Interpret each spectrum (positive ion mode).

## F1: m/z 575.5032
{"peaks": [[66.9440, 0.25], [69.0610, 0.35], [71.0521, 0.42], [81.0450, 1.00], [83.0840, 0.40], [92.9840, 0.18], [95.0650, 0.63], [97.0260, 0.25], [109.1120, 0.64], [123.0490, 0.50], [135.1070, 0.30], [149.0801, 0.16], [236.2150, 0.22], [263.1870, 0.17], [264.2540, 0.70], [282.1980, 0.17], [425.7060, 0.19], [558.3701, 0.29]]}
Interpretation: No confident formula. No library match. Retention 29.4 min.

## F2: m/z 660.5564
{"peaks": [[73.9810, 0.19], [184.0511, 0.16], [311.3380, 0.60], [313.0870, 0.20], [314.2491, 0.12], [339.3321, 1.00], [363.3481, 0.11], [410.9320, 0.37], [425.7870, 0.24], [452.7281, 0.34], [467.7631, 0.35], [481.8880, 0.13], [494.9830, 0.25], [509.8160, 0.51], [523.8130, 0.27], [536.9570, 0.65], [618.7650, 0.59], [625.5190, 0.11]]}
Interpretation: Best ion formula, uncertain: C41H74NO5+. Much of the strong signal is not assigned to this ion. Retention 29.4 min.

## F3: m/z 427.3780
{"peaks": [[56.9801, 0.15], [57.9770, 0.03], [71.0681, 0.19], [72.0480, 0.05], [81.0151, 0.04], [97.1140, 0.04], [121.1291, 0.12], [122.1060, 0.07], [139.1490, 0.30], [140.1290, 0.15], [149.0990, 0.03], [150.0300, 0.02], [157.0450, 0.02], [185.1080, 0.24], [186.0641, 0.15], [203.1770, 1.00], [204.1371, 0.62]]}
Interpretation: Ion formula C26H51O4+; adduct and structure open. This scan alone may not settle the call. Much of the strong signal is not assigned to this ion. Retention 29.4 min.

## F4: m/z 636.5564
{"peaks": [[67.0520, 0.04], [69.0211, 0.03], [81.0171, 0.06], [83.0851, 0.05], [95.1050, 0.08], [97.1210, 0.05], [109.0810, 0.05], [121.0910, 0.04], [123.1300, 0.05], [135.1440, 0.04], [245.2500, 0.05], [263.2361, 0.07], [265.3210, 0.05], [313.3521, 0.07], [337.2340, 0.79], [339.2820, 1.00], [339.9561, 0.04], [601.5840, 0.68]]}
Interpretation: Best ion formula, uncertain: C39H74NO5+. Much of the strong signal is not assigned to this ion. Retention 29.4 min.

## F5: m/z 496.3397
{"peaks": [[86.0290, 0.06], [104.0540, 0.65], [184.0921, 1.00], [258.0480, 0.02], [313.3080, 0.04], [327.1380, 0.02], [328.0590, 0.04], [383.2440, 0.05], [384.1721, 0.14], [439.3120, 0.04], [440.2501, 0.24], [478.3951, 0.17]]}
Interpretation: Ion formula C24H51NO7P+; adduct and structure open. This scan alone may not settle the call. Much of the strong signal is not assigned to this ion. Retention 29.4 min.

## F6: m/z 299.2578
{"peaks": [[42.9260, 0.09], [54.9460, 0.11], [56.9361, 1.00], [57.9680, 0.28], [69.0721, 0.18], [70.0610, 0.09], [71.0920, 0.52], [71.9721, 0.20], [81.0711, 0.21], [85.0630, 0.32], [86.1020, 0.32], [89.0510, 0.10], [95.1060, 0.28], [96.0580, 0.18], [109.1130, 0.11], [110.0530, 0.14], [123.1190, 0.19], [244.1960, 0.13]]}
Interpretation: Ion formula C18H35O3+; adduct and structure open. This scan alone may not settle the call. Much of the strong signal is not assigned to this ion. Retention 29.4 min.

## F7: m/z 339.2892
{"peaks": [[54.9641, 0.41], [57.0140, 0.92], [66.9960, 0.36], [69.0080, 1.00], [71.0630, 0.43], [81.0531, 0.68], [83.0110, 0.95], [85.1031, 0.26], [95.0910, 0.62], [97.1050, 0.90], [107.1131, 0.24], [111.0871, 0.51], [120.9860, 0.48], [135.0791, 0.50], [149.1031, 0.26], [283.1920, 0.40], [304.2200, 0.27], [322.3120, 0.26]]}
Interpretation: No confident formula. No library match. Retention 29.4 min.

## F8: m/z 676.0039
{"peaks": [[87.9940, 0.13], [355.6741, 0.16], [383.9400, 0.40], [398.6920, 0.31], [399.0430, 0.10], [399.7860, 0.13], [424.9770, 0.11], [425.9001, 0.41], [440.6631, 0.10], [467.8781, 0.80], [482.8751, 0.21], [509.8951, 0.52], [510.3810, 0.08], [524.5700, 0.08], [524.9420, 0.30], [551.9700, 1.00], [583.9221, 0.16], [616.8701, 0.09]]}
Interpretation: Likely inorganic or metal-containing ion. Estimated probability 0.65. Retention 29.4 min.

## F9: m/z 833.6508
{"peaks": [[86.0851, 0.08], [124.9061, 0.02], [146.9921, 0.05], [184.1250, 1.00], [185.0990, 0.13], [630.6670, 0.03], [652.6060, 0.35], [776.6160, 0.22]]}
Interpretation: Likely formula C47H91N2O6P ([M+Na]+, ion C47H91N2NaO6P+). This scan alone may not settle the call. Estimated probability 0.75. Retention 29.4 min.

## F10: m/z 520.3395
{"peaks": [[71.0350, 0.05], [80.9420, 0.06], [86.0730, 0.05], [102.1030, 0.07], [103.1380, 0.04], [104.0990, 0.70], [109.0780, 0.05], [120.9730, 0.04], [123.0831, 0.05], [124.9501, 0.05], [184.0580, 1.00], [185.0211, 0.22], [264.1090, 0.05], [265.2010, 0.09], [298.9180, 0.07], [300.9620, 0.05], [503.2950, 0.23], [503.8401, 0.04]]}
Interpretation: Ion formula C26H51NO7P+; adduct and structure open. This scan alone may not settle the call. Retention 29.4 min.

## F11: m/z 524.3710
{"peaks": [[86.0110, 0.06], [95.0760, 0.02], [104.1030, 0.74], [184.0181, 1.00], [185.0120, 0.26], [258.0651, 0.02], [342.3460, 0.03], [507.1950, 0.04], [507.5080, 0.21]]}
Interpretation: Ion formula C26H55NO7P+; adduct and structure open. Much of the strong signal is not assigned to this ion. Retention 29.4 min.

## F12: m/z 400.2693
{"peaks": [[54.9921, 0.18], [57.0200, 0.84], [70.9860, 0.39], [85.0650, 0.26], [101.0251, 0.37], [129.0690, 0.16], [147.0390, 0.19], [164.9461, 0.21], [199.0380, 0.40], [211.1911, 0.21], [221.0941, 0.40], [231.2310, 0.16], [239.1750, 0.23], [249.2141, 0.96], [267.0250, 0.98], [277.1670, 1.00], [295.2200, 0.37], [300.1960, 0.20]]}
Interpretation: Best ion formula, uncertain: C21H38NO6+. This scan alone may not settle the call. Retention 29.4 min.

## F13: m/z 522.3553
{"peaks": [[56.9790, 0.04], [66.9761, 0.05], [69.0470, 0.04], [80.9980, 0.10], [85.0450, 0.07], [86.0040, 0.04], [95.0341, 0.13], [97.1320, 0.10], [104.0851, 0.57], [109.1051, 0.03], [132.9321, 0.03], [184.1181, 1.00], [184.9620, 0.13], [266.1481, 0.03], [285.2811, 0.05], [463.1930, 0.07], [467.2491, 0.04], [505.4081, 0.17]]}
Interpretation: Best ion formula, uncertain: C26H53NO7P+. Much of the strong signal is not assigned to this ion. Retention 29.4 min.

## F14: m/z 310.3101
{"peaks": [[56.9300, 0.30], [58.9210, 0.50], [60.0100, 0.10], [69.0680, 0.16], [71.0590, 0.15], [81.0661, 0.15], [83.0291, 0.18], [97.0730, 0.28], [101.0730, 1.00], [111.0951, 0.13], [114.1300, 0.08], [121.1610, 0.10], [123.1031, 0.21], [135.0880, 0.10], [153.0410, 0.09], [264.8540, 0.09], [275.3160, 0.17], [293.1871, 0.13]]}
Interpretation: Best ion formula, uncertain: C20H40NO+. The call may need more than this one scan. Much of the strong signal is not assigned to this ion. Retention 29.4 min.

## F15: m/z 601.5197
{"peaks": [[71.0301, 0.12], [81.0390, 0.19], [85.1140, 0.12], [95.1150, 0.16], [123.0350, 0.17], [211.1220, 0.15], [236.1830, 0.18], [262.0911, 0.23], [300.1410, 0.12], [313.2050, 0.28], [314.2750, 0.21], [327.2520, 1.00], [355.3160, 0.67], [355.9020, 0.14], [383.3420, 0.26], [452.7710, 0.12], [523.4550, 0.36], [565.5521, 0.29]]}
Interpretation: Best ion formula, uncertain: C39H69O4+. Retention 29.4 min.

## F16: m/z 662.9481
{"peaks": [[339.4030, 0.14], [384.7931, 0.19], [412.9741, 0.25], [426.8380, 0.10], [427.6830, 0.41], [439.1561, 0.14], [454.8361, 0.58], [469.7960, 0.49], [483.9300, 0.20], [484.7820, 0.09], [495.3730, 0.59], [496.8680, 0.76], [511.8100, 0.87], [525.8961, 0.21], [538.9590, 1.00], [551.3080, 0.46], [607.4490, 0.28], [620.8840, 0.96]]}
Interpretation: Likely inorganic or metal-containing ion. Estimated probability 0.65. Retention 29.4 min.

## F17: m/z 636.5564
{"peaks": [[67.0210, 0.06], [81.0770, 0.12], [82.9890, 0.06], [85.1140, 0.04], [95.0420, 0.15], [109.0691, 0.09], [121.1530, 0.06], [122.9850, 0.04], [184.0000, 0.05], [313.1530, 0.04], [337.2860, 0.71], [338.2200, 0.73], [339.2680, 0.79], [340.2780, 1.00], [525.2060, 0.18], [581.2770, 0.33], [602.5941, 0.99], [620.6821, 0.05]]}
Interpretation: Best ion formula, uncertain: C39H74NO5+. Retention 29.4 min.

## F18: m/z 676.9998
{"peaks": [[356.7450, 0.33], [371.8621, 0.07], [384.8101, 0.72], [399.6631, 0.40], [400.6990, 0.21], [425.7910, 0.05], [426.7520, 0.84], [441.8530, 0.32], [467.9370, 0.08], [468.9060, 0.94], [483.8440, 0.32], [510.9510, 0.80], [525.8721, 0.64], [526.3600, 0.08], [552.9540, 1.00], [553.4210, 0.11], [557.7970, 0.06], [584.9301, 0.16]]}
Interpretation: Likely inorganic or metal-containing ion. Estimated probability 0.65. Retention 29.4 min.

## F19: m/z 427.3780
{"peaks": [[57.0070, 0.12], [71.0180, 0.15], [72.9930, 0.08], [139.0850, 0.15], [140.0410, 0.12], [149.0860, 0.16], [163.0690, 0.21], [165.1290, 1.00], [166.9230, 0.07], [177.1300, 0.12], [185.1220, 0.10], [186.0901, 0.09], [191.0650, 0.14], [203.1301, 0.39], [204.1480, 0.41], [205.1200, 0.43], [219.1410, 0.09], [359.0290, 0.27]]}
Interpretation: Ion formula C26H51O4+; adduct and structure open. This scan alone may not settle the call. Much of the strong signal is not assigned to this ion. Retention 29.4 min.

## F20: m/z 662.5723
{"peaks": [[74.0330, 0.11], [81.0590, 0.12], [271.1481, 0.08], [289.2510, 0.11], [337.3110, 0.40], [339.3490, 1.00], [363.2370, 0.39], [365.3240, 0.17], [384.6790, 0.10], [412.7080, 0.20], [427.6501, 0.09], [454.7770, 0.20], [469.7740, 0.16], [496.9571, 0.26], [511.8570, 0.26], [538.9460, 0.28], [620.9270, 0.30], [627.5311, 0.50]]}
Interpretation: Best ion formula, uncertain: C41H76NO5+. Retention 29.4 min.

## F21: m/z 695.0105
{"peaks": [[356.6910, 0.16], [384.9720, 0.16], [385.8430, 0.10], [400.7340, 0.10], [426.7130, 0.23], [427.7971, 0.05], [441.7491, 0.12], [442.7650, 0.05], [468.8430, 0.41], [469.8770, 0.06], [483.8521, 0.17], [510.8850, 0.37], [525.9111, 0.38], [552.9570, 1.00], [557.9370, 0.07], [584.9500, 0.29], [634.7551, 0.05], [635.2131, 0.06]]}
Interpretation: Likely inorganic or metal-containing ion. Estimated probability 0.65. Retention 29.4 min.

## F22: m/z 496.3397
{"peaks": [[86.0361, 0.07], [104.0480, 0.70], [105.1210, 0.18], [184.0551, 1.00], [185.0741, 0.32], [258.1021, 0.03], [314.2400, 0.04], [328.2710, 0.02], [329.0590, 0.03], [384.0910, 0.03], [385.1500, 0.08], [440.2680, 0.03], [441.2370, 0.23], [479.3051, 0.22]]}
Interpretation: Ion formula C24H51NO7P+; adduct and structure open. This scan alone may not settle the call. Much of the strong signal is not assigned to this ion. Retention 29.4 min.

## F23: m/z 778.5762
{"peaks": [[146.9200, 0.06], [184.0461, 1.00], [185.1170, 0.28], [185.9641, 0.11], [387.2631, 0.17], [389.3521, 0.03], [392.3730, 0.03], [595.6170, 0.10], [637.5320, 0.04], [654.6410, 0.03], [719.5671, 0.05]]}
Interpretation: Best ion formula, uncertain: C45H81NO7P+. This scan alone may not settle the call. Retention 29.4 min.

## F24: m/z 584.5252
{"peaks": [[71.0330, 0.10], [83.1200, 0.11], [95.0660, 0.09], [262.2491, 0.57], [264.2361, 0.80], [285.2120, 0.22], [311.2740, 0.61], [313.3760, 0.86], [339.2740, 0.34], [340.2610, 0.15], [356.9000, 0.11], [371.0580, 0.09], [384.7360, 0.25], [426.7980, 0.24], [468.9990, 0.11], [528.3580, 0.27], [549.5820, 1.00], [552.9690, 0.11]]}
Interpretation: Best ion formula, uncertain: C35H70NO5+. This scan alone may not settle the call. Much of the strong signal is not assigned to this ion. Retention 29.4 min.

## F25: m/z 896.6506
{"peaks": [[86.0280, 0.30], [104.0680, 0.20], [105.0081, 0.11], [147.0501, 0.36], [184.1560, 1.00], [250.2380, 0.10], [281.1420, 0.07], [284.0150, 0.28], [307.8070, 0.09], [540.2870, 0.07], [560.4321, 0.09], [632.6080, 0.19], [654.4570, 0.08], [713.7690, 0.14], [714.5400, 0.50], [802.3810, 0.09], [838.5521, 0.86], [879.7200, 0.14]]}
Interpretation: Best ion formula, uncertain: C52H92NNaO7P+. This scan alone may not settle the call. Much of the strong signal is not assigned to this ion. Retention 29.4 min.

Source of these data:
Organism or sample type: Homo sapiens
MS platform: Orbitrap Eclipse
Material: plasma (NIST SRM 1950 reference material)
Method: MS/MS in quadrupole linear ion trap
Dataset: Maximizing MS/MS Acquisition for Lipidomics Using Capillary Separation and Orbitrap Tribrid Mass Spectrometer
